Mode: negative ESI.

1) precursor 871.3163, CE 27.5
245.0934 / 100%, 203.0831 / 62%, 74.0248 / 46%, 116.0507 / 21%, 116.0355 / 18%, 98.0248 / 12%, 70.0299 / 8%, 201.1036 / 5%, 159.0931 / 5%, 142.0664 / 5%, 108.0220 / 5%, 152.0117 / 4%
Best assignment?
Small ions: 159.0931 C10H11N2-, 116.0507 C8H6N-, 116.0355 C4H6NO3-, 98.0248 C4H4NO2-, 74.0248 C2H4NO2-, 70.0299 C3H4NO-.

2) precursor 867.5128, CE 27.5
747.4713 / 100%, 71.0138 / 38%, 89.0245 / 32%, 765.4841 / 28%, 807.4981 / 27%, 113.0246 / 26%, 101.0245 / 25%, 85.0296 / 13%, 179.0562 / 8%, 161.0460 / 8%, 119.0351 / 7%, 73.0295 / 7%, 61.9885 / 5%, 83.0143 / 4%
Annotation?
Small ions: 161.0460 C6H9O5-, 119.0351 C4H7O4-, 113.0246 C5H5O3-, 101.0245 C4H5O3-, 89.0245 C3H5O3-, 85.0296 C4H5O2-, 73.0295 C3H5O2-, 71.0138 C3H3O2-.

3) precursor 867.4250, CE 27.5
835.3992 / 100% = C39H63O19- loss of CH4O, 183.1391 / 97% = C11H19O2-, 209.1187 / 78% = C12H17O3-, 89.0246 / 22% = C3H5O3-, 71.0138 / 20% = C3H3O2-, 101.0245 / 19% = C4H5O3-, 867.4286 / 18% = C40H67O20- precursor, 227.1296 / 15% = C12H19O4-, 165.1284 / 13% = C11H17O-, 121.0298 / 9% = C7H5O2-, 83.0505 / 8% = C5H7O-, 191.0560 / 8% = C7H11O6-, 119.0350 / 7% = C4H7O4-, 73.0296 / 7% = C3H5O2-
Annotation?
Likely formula C40H68O20 ([M-H]-, ion C40H67O20-).

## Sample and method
Organism listed for the study: Prunus persica
Acquired on: Q Exactive
Dataset: Reference metabolome of Prunus persica, several tissues, redundant spectra removed
